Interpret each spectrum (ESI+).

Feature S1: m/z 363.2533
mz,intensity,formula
159.117,121,C12H15+
227.107,76,
237.164,290,
253.195,125,C19H25+
283.169,999,C19H23O2+ (loss of C3H12O2)
327.232,186,C22H31O2+ (loss of 2 H2O)
329.175,401,
345.174,84,
345.242,331,C22H33O3+ (loss of H2O)
346.246,89,
ID: C22H35O4+; most likely C22H34O4 as [M+H]+. No structure assigned. Likely class: Steroids and steroid derivatives. Estimated probability 0.78. RT 237 s.
Chance of each structure for C22H34O4 [M+H]+: CC1C(=O)OC2CC3C4CCC5CC(O)C(O)CC5(C)C4CCC3(C)C21 (0.06); CC1C(=O)OC2CC3C4CC(O)C5CC(O)CCC5(C)C4CCC3(C)C21 (0.04); CC(C(=O)O)C1CCC2C3CCC4CC(O)CCC4(C)C3C(=O)CC12C (0.03); not listed (0.87)

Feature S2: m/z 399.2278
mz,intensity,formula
107.049,245,C7H7O+
108.081,140,C7H10N+
150.091,154,C9H12NO+
168.102,999,C9H14NO2+
214.123,127,C14H16NO+
274.143,512,C16H20NO3+
275.147,93,
275.175,175,C16H23N2O2+
293.185,345,C16H25N2O3+
399.228,139,C23H31N2O4+ (precursor)
ID: C23H31N2O4+; most likely C23H30N2O4 as [M+H]+. No structure assigned. Estimated probability 0.84. RT 238 s.

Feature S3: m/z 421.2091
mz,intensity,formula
81.070,49,C6H9+
95.086,42,C7H11+
148.073,68,C7H11NNaO+
229.144,41,C12H21O4+
245.137,61,
295.225,43,
315.167,999,C16H24N2NaO3+
316.171,198,
369.242,50,
421.210,900,C23H30N2NaO4+ (precursor)
ID: C23H30N2NaO4+; most likely C23H30N2O4 as [M+Na]+. No structure assigned. Estimated probability 0.71. RT 238 s.

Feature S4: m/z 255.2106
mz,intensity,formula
56.965,102,
81.070,150,C6H9+
95.086,92,C7H11+
105.070,94,C8H9+
145.101,94,C11H13+
147.117,87,C11H15+
159.117,178,C12H15+ (loss of C7H12)
173.132,118,C13H17+ (loss of C6H10)
188.078,94,
255.211,999,C19H27+ (precursor)
ID: Tentative composition C19H27+. Estimated probability 0.84. RT 238 s.

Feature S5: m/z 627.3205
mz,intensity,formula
126.091,170,C7H12NO+
150.091,999,C9H12NO+
166.069,240,C9H12NS+
168.048,189,C8H10NOS+
168.102,222,C9H14NO2+
210.058,255,C10H12NO2S+
233.165,140,C14H21N2O+
275.175,798,C16H23N2O2+
293.185,312,C16H25N2O3+
335.142,210,
ID: Tentative composition C33H47N4O6S+. Estimated probability 0.81. RT 239 s.

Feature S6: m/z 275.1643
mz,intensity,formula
95.086,48,C7H11+
97.065,51,C6H9O+
107.049,282,C7H7O+
109.101,75,C8H13+
133.065,96,C9H9O+
147.081,338,C10H11O+
159.081,81,C11H11O+
173.096,133,C12H13O+
229.159,261,C16H21O+ (loss of CH2O2)
275.164,999,C17H23O3+ (precursor)
ID: Tentatively Podocarpic acid, CC1(C(=O)O)CCCC2(C)c3cc(O)ccc3CCC12 (C17H22O3, [M+H]+). Likely class: Prenol lipids. Estimated probability 0.61. RT 240 s.
Chance of each structure for C17H22O3 [M+H]+: Podocarpic acid, CC1(C(=O)O)CCCC2(C)c3cc(O)ccc3CCC12 (0.61); 13-Hydroxy-8,11,13-podocarpatrien-18-oic acid, CC1(C(=O)O)CCCC2(C)c3ccc(O)cc3CCC12 (0.09); CC12CCC(=O)C=C1CCC1C2=CCCC1(C)C(=O)O (0.07); not listed (0.23)

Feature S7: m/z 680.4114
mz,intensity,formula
251.180,187,C19H23+
269.190,590,C19H25O+
270.193,94,
297.184,101,C20H25O2+
313.179,82,C20H25O3+
315.195,999,C20H27O3+
316.199,193,
331.190,256,C20H27O4+
332.186,90,C19H26NO4+
332.227,111,
ID: Tentative composition C40H58NO8+. Estimated probability 0.56. RT 240 s.

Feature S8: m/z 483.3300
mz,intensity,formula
75.027,999,
92.053,238,
95.086,131,C7H11+
113.096,127,C7H13O+
159.117,159,C12H15+
411.289,539,C27H39O3+ (loss of H8O4)
412.292,177,
413.305,143,
429.300,804,C27H41O4+ (loss of 3 H2O)
430.303,265,
ID: C27H47O7+; most likely C27H46O7 as [M+H]+. No structure assigned. Likely class: Steroids and steroid derivatives. Estimated probability 0.92. RT 241 s.

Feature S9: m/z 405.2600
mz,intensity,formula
109.101,220,C8H13+
125.096,399,C8H13O+
155.107,364,C9H15O2+
171.102,240,C9H15O3+
173.117,558,C9H17O3+
189.112,999,C9H17O4+
351.233,357,
369.242,525,
387.253,312,C22H36NaO4+ (loss of H2O)
405.263,359,C22H38NaO5+ (precursor)
ID: Tentative composition C22H38NaO5+. This scan alone may not settle the call. Estimated probability 0.69. RT 241 s.

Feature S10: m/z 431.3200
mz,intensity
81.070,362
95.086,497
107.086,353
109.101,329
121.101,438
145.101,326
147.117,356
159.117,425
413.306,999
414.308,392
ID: Fragments with one fitting formula: 159.117 C12H15+, 147.117 C11H15+, 145.101 C11H13+, 121.101 C9H13+, 109.101 C8H13+, 107.086 C8H11+, 95.086 C7H11+, 81.070 C6H9+. Formula candidates: C24H47O4S+, score 0.20. RT 242 s.

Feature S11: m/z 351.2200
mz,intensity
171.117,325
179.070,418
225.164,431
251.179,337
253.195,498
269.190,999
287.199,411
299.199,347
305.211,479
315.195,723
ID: Fragments with one fitting formula: 171.117 C13H15+. RT 242 s.

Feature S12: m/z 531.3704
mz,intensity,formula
81.070,104,C6H9+
93.070,71,C7H9+
95.086,110,C7H11+
109.101,78,C8H13+
121.101,44,C9H13+
122.027,139,
147.117,44,C11H15+
180.102,139,
463.237,230,
531.370,999,C32H51O6+ (precursor)
ID: Tentative composition C32H51O6+. This scan alone may not settle the call. Estimated probability 0.61. RT 242 s.

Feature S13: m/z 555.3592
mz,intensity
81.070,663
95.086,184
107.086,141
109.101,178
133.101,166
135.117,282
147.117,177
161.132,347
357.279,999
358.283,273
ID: Fragments with one fitting formula: 161.132 C12H17+, 147.117 C11H15+, 135.117 C10H15+, 133.101 C10H13+, 109.101 C8H13+, 107.086 C8H11+, 95.086 C7H11+, 81.070 C6H9+. RT 242 s.

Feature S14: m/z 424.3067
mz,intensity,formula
81.070,121,C6H9+
95.086,160,C7H11+
157.101,116,C12H13+
159.117,124,C12H15+
335.237,302,C24H31O+ (loss of H11NO4)
353.248,999,C24H33O2+ (loss of H9NO3)
354.251,207,
371.258,684,C24H35O3+ (loss of 2 H2O + NH3)
372.263,182,
389.268,199,C24H37O4+ (loss of H2O + NH3)
ID: C24H42NO5+; most likely C24H38O5 as [M+NH4]+. No structure assigned. Likely class: Steroids and steroid derivatives. This scan alone may not settle the call. Estimated probability 0.90. RT 243 s.
Chance of each structure for C24H38O5 [M+NH4]+: CC(CCC(=O)O)C1CCC2C3=C(CC(O)C21C)C1(C)CCC(O)CC1CC3O (0.29); CC(CCC(=O)O)C1CCC2C3CCC4CC(O)CC(=O)C4(C)C3CC(O)C12C (0.03); not listed (0.68)

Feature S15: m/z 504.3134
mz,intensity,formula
81.070,222,C6H9+
95.086,263,C7H11+
107.086,215,C8H11+
109.101,262,C8H13+
119.086,194,C9H11+
121.101,260,C9H13+
145.101,154,C11H13+
161.133,165,C12H17+
173.132,155,C13H17+
504.311,999,C27H47NNaO4S+ (precursor)
ID: C27H47NNaO4S+; most likely C27H47NO4S as [M+Na]+. No structure assigned. This ion alone may not settle the call. Estimated probability 0.77. RT 243 s.

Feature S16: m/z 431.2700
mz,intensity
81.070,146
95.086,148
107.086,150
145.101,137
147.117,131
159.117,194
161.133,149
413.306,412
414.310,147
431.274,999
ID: Fragments with one fitting formula: 161.133 C12H17+, 159.117 C12H15+, 147.117 C11H15+, 145.101 C11H13+, 107.086 C8H11+, 95.086 C7H11+, 81.070 C6H9+. RT 245 s.

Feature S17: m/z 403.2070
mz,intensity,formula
95.086,115,C7H11+
107.086,107,C8H11+
109.101,144,C8H13+
133.101,188,C10H13+
147.117,112,C11H15+
151.112,99,C10H15O+
367.265,170,
385.198,328,C21H30NaO5+ (loss of H2O)
385.275,248,
403.208,999,C21H32NaO6+ (precursor)
ID: C21H32NaO6+; most likely C21H32O6 as [M+Na]+. No structure assigned. Estimated probability 0.73. RT 246 s.

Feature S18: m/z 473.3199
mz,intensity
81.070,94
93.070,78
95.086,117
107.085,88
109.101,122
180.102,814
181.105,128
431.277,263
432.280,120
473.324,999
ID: C27H46NaO5+; most likely C27H46O5 as [M+Na]+. No structure assigned. RT 246 s.

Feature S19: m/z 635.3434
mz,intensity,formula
148.073,287,C7H11NNaO+
180.102,121,C10H14NO2+
202.084,999,C10H13NNaO2+
203.086,99,
313.151,155,
315.167,628,
316.170,91,
327.168,299,
331.163,99,
617.330,101,C33H46N4NaO6+ (loss of H2O)
ID: Tentative composition C33H48N4NaO7+. Estimated probability 0.69. RT 246 s.

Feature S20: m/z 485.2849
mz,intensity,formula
81.070,66,C6H9+
95.086,77,C7H11+
159.117,94,C12H15+
161.133,65,C12H17+
413.305,283,
414.309,121,
431.316,153,
432.320,75,
467.276,196,C27H40NaO5+ (loss of H2O)
485.286,999,C27H42NaO6+ (precursor)
ID: C27H42NaO6+; most likely C27H42O6 as [M+Na]+. No structure assigned. This scan alone may not settle the call. Estimated probability 0.77. RT 247 s.

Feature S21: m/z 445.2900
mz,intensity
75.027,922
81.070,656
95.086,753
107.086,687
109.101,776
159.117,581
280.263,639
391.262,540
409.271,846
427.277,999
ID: Fragments with one fitting formula: 159.117 C12H15+, 109.101 C8H13+, 107.086 C8H11+, 95.086 C7H11+, 81.070 C6H9+. RT 247 s.

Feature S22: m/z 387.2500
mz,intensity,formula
81.068,65,
95.084,74,
133.099,82,
145.099,61,
173.096,123,C12H13O+
175.112,120,C12H15O+
351.232,159,C24H31O2+ (loss of 2 H2O)
369.243,999,C24H33O3+ (loss of H2O)
370.246,283,
387.254,306,C24H35O4+ (precursor)
ID: C24H35O4+; most likely C24H34O4 as [M+H]+. No structure assigned. Likely class: Steroids and steroid derivatives. Estimated probability 0.88. RT 248 s.

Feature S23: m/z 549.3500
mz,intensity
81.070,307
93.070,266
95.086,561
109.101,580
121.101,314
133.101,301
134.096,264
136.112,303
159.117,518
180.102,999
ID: Fragments with one fitting formula: 159.117 C12H15+, 136.112 C9H14N+, 134.096 C9H12N+, 133.101 C10H13+, 121.101 C9H13+, 109.101 C8H13+, 95.086 C7H11+, 93.070 C7H9+, 81.070 C6H9+. RT 249 s.

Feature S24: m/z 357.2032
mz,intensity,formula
81.070,103,C6H9+
95.086,69,C7H11+
104.071,85,
107.086,64,C8H11+
121.101,66,C9H13+
317.179,117,
335.189,252,
339.193,191,C20H28NaO3+ (loss of H2O)
340.285,186,
357.204,999,C20H30NaO4+ (precursor)
ID: Tentative composition C20H30NaO4+. Estimated probability 0.60. RT 249 s.

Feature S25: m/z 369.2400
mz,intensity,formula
81.070,185,C6H9+
95.086,216,C7H11+
173.096,158,C12H13O+
175.112,189,C12H15O+
211.094,431,
287.201,252,C19H27O2+ (loss of C5H6O)
305.211,185,C19H29O3+ (loss of C5H4)
333.208,161,
337.097,213,
369.243,999,C24H33O3+ (precursor)
ID: Tentative composition C24H33O3+. This scan alone may not settle the call. Estimated probability 0.77. RT 249 s.

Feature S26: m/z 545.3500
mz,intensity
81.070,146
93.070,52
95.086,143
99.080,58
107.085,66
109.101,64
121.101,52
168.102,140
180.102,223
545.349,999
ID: Fragments with one fitting formula: 121.101 C9H13+, 109.101 C8H13+, 107.085 C8H11+, 95.086 C7H11+, 93.070 C7H9+, 81.070 C6H9+. RT 250 s.

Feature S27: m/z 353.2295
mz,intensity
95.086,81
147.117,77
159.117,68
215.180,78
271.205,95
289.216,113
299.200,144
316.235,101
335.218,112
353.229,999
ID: Precursor loses H2O to 335.218. Fragments with one fitting formula: 159.117 C12H15+, 147.117 C11H15+, 95.086 C7H11+. RT 250 s.

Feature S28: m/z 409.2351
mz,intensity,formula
121.101,127,C9H13+
135.117,128,C10H15+
147.117,193,C11H15+
159.117,377,C12H15+
161.133,183,C12H17+
337.252,182,
355.263,999,
356.267,281,
373.274,238,
409.235,523,C24H34NaO4+ (precursor)
ID: Tentative composition C24H34NaO4+. Estimated probability 0.60. RT 250 s.

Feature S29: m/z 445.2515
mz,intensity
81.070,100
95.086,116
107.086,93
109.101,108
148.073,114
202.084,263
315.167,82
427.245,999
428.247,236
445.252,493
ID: Fragments with one fitting formula: 109.101 C8H13+, 107.086 C8H11+, 95.086 C7H11+, 81.070 C6H9+. Formula candidates: C21H37N2O8+, score 0.16. RT 252 s.

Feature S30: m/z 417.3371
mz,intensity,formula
81.070,283,C6H9+
95.086,244,C7H11+
109.101,287,C8H13+
121.101,336,C9H13+
139.112,172,C9H15O+
163.112,244,C11H15O+
227.128,380,
245.138,999,
381.317,254,C27H41O+ (loss of 2 H2O)
399.329,176,
ID: The ion is C27H45O3+. Likely class: Steroids and steroid derivatives. This scan alone may not settle the call. Estimated probability 0.98. RT 252 s.
Chance of each structure for C27H44O3 [M+H]+: Secalciferol, C=C1CCC(O)CC1=CC=C1CCCC2(C)C1CCC2C(C)CCC(O)C(C)(C)O (0.18); C=C1CCC(O)CC1=CC=C1CCCC2(C)C1CCC2C(C)CCCC(C)(O)CO (0.07); Calcitriol, C=C1C(=CC=C2CCCC3(C)C2CCC3C(C)CCCC(C)(C)O)CC(O)CC1O (0.04); not listed (0.71)

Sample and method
Sample origin: Rattus norvegicus
Mass spectrometer: Q Exactive
Preparation in this study: Fecal pellets (50 mg) extracted with 50% MeOH, bead homogenized, lyophilized, resuspended in 50% MeOH; Vanquish UHPLC Kinetex C18, Q Exactive, positive mode, MS/MS.
Material: feces
Study: ONR RatStudy
Repository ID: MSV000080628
